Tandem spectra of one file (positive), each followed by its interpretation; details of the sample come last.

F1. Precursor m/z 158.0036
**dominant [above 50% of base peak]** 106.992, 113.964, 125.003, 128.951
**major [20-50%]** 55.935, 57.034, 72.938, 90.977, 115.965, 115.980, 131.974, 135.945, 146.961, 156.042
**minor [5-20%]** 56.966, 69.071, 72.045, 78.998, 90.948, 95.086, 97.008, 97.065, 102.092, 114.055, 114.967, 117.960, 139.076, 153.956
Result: Likely inorganic or metal-containing ion. (p = 0.80). Eluted at 6.7 min.

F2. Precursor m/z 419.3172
**dominant [above 50% of base peak]** 71.086 [C5H11+], 85.102 [C6H13+], 149.024 [C8H5O3+]
**major [20-50%]** 57.071 [C4H9+]
**minor [5-20%]** 72.090, 80.948, 90.977, 150.027
**trace [below 5%]** 58.074, 58.940, 69.071, 86.105, 97.065, 101.060, 108.070, 109.065, 121.102, 127.148, 153.055, 167.034, 171.138, 173.817, 211.759, 216.923, 226.951, 239.088, 248.217, 321.146
Result: C26H43O4+; most likely C26H42O4 as [M+H]+. No structure assigned. Class: Benzene and substituted derivatives. (p = 0.97). Eluted at 6.7 min.
Ranked candidates for C26H42O4 [M+H]+: Diisononyl phthalate, CC(C)CCCCCCOC(=O)c1ccccc1C(=O)OCCCCCCC(C)C 0.30; Bis(3,5,5-trimethylhexyl) phthalate, CC(CCOC(=O)c1ccccc1C(=O)OCCC(C)CC(C)(C)C)CC(C)(C)C 0.05; bis(2,4-dimethylheptyl) benzene-1,2-dicarboxylate, CCCC(C)CC(C)COC(=O)c1ccccc1C(=O)OCC(C)CC(C)CCC 0.03; other 0.62

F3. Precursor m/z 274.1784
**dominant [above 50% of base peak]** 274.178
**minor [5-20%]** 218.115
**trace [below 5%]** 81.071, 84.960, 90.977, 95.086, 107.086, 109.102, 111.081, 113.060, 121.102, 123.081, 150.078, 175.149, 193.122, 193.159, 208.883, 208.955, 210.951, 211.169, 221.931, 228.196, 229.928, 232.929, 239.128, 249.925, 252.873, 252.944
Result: Neutral losses: C4H8 to 218.115. Small ions: 150.078 C6H8N5+, 123.081 C8H11O+, 121.102 C9H13+, 113.060 C6H9O2+, 111.081 C7H11O+, 109.102 C8H13+, 107.086 C8H11+, 95.086 C7H11+, 81.071 C6H9+. Eluted at 6.7 min.

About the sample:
Instrument: Q Exactive HF-X
Run type: blank
Method: positive mode, MS2, Q Exactive HF-X
Project: DOM Interlab-LCMS 2021 - lab 18
Accession: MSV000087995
